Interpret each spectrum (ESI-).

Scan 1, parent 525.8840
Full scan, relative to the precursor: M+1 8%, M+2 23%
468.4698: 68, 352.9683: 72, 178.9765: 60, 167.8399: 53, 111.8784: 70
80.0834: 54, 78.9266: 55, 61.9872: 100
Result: Reads as inorganic or metal-containing ion. Confidence 0.65. Eluted at 356 s. CE 30.

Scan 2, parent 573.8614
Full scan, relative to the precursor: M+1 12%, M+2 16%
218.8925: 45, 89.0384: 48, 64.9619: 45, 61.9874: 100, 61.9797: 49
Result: Reads as inorganic or metal-containing ion. Confidence 0.65. Eluted at 356 s. CE 30.

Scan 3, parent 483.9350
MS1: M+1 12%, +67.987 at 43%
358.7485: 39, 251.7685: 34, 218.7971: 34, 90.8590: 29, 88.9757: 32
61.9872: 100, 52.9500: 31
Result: Reads as inorganic or metal-containing ion. Confidence 0.65. Eluted at 349 s. CE 30.

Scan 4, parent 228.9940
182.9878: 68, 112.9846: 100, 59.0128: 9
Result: Ion formula C4H3F6O4-; adduct and structure open. Likely class: Organooxygen compounds. This scan alone may not settle the call. Confidence 0.96. Eluted at 343 s. CE 30.
Peaks:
- 59.0128 C2H3O2-
- 112.9846 C2F3O2-
- 182.9878 C3HF6O2- (CH2O2 lost)

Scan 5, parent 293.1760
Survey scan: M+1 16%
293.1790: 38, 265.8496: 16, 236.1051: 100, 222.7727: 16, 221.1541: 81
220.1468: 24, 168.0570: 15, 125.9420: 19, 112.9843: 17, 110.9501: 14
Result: Likely formula C17H26O4 ([M-H]-, ion C17H25O4-). This scan alone may not settle the call. Confidence 0.92. Eluted at 347 s. CE 30.
Peaks:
- 220.1468 C14H20O2-•
- 221.1541 C14H21O2- (C3H4O2 lost)
- 236.1051 C13H16O4-•
Ranked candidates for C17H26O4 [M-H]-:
- 0.33 CC(C)(C)C1=CC(O)(CCC(=O)O)C=C(C(C)(C)C)C1=O
- 0.04 CCOC(=O)C1=CC(O)(C(C)(C)C)C(=O)C(C(C)(C)C)=C1
- 0.04 (3,5-ditert-butyl-4-hydroxyphenyl) 3-hydroxypropanoate, CC(C)(C)c1cc(OC(=O)CCO)cc(C(C)(C)C)c1O
- 0.59 other

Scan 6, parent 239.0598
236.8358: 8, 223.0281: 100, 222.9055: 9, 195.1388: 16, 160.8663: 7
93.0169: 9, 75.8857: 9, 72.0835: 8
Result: Candidate ion formulas, none certain: C8H15O6S- (score 0.10, explains 32%). The spectrum may be mixed. Eluted at 355 s. CE 30.

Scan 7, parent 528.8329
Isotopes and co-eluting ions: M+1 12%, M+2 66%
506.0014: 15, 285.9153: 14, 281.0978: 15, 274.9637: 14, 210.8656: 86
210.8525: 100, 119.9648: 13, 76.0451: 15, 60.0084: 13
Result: Reads as inorganic or metal-containing ion. Confidence 0.65. Eluted at 352 s. CE 30.

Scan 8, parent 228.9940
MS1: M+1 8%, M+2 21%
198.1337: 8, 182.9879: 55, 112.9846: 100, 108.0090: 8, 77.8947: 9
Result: Ion formula probably C4H3F6O4-. Confidence 0.61. Eluted at 353 s. CE 30.
Peaks:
- 112.9846 C2F3O2-
- 182.9879 C3HF6O2- (CH2O2 lost)

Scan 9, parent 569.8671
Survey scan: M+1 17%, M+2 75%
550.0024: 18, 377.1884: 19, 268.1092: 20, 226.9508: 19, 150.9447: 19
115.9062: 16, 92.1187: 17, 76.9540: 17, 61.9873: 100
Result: Reads as inorganic or metal-containing ion. Confidence 0.65. Eluted at 341 s. CE 30.

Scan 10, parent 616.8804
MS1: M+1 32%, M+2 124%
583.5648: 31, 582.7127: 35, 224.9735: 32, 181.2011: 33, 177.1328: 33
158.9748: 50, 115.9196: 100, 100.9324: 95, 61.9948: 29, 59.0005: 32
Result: Reads as inorganic or metal-containing ion. Confidence 0.65. Eluted at 340 s. CE 30.

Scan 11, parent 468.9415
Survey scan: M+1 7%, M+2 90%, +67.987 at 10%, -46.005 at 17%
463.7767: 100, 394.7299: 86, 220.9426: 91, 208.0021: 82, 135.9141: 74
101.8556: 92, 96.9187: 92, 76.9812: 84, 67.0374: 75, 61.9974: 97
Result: Reads as inorganic or metal-containing ion. Confidence 0.65. Eluted at 346 s. CE 30.

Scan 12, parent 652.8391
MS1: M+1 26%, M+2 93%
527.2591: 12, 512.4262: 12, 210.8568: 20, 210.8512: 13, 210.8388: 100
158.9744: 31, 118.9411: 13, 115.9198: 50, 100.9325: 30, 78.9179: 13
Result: Reads as inorganic or metal-containing ion. Confidence 0.65. Eluted at 357 s. CE 30.

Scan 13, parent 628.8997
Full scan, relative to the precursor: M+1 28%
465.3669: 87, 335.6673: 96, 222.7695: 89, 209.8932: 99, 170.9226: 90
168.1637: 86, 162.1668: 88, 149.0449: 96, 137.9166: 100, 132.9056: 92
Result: Reads as inorganic or metal-containing ion. Confidence 0.65. Eluted at 341 s. CE 30.

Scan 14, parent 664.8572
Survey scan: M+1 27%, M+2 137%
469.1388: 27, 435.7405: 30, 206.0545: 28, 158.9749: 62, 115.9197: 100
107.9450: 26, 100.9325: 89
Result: Reads as inorganic or metal-containing ion. This scan alone may not settle the call. Confidence 0.78. Eluted at 346 s. CE 30.

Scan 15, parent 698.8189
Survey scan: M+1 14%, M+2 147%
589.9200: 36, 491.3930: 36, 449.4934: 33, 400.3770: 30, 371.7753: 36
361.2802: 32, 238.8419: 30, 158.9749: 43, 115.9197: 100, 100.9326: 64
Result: Reads as inorganic or metal-containing ion. Confidence 0.65. Eluted at 358 s. CE 30.

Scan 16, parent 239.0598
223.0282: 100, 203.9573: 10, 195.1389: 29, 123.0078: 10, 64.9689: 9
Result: Candidate ion formulas, none certain: C8H15O6S- (score 0.38, explains 41%). The spectrum may be mixed. Eluted at 344 s. CE 30.

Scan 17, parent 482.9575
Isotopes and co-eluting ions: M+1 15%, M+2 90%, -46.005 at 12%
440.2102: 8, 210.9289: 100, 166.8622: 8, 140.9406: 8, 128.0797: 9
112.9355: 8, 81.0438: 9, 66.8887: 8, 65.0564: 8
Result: Reads as inorganic or metal-containing ion. Confidence 0.65. Eluted at 349 s. CE 30.

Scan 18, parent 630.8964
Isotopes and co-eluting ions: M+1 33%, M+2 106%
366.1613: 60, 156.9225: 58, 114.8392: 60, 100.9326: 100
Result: Reads as inorganic or metal-containing ion. Confidence 0.65. Eluted at 344 s. CE 30.

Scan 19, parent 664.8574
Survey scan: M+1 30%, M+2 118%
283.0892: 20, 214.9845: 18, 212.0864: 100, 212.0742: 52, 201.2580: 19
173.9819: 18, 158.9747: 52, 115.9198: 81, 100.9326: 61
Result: Reads as inorganic or metal-containing ion. Confidence 0.80. Eluted at 357 s. CE 30.

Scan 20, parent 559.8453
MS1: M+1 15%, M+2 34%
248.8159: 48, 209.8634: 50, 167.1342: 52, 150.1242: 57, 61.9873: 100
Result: Reads as inorganic or metal-containing ion. Confidence 0.65. Eluted at 349 s. CE 30.

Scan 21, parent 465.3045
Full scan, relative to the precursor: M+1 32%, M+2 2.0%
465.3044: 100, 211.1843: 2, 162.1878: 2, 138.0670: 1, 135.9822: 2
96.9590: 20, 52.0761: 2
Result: [M-H]- of C27H46O4S; a weak lead is cholesterol sulfate, CC(C)CCCC(C)C1CCC2C3CC=C4CC(OS(=O)(=O)O)CCC4(C)C3CCC12C or something close to it. Likely class: Steroids and steroid derivatives. Confidence 0.65. Eluted at 355 s. CE 30.
Peaks:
- 96.9590 HO4S-
- 465.3044 C27H45O4S- (precursor)
Ranked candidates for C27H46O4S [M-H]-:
- 0.47 cholesterol sulfate, CC(C)CCCC(C)C1CCC2C3CC=C4CC(OS(=O)(=O)O)CCC4(C)C3CCC12C
- 0.05 CC(CCC(C)(C)C)C1CCC2C3CC=C4CC(OS(=O)(=O)O)CCC4(C)C3CCC12C
- 0.05 CC(C)CCCC(C)C1CC2C3CC=C4CC(OS(=O)(=O)O)CCC4(C)C3CCC2(C)C1
- 0.43 other

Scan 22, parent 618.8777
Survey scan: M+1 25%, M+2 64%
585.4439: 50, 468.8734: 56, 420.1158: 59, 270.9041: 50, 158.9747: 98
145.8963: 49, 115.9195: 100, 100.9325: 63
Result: Reads as inorganic or metal-containing ion. Confidence 0.65. Eluted at 340 s. CE 30.

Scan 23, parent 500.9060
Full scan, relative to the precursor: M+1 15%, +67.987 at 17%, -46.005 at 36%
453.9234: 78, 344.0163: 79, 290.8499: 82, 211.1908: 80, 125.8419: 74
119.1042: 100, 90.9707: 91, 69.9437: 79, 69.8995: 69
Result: Reads as inorganic or metal-containing ion. Confidence 0.65. Eluted at 348 s. CE 30.

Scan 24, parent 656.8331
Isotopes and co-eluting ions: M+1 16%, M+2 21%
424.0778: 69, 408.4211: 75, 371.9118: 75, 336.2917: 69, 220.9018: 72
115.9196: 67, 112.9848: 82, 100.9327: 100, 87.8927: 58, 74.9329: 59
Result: Reads as inorganic or metal-containing ion. Confidence 0.65. Eluted at 347 s. CE 30.

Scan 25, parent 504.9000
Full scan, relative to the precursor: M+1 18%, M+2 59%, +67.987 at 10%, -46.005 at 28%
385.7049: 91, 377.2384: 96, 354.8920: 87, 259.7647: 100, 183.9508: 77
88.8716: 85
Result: Reads as inorganic or metal-containing ion. Confidence 0.65. Eluted at 346 s. CE 30.

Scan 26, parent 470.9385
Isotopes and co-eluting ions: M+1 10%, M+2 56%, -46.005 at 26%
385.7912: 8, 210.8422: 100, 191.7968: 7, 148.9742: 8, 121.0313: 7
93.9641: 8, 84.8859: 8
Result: Reads as inorganic or metal-containing ion. Confidence 0.65. Eluted at 346 s. CE 30.

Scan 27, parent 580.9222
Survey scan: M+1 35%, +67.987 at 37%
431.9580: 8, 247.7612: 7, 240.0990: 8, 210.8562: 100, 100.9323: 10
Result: Reads as inorganic or metal-containing ion. Confidence 0.65. Eluted at 342 s. CE 30.

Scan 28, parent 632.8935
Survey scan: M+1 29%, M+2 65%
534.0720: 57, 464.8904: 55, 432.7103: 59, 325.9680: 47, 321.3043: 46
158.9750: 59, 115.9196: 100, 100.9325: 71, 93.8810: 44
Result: Reads as inorganic or metal-containing ion. Confidence 0.65. Eluted at 343 s. CE 30.

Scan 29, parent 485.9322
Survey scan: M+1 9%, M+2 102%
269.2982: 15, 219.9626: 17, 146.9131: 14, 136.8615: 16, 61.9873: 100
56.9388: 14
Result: Reads as inorganic or metal-containing ion. Confidence 0.65. Eluted at 343 s. CE 30.

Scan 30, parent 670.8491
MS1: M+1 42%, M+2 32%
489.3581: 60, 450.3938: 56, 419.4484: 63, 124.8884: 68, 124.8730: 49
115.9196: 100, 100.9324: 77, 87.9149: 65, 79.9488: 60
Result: Reads as inorganic or metal-containing ion. Confidence 0.65. Eluted at 355 s. CE 30.

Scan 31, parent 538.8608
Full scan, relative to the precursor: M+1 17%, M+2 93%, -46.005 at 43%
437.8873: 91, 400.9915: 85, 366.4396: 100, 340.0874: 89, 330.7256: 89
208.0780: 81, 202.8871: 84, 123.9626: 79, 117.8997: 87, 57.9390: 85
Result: Reads as inorganic or metal-containing ion. Confidence 0.65. Eluted at 349 s. CE 30.

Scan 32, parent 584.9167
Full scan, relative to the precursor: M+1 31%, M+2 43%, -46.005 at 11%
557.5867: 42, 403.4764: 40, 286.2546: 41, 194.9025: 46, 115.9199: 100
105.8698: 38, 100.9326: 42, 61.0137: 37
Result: Reads as inorganic or metal-containing ion. Confidence 0.65. Eluted at 344 s. CE 30.

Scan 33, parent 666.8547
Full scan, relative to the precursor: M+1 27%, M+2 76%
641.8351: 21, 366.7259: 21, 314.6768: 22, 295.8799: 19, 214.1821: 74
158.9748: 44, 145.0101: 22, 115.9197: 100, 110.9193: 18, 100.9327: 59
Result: Reads as inorganic or metal-containing ion. Confidence 0.65. Eluted at 353 s. CE 30.

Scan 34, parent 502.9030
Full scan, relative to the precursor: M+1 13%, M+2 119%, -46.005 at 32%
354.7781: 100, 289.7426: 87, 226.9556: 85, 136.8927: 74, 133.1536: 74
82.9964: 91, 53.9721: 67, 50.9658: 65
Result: Reads as inorganic or metal-containing ion. Confidence 0.65. Eluted at 346 s. CE 30.

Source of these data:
MS platform: Thermo Q Exactive HF-X Orbitrap
Preparation in this study: Plasma fractionated by FPLC (Superose 6); lipids extracted with MTBE/methanol/water with SPLASH internal standard; reversed-phase C30 LC-MS, Q Exactive HF-X, polarity switching, 200-1400 m/z.
Run type: pooled QC
Method: reversed phase C30, polarity switching
This injection: sec fraction: QC Pool; material: Blood (plasma); sample source: Plasma VLDL Fraction
Dataset: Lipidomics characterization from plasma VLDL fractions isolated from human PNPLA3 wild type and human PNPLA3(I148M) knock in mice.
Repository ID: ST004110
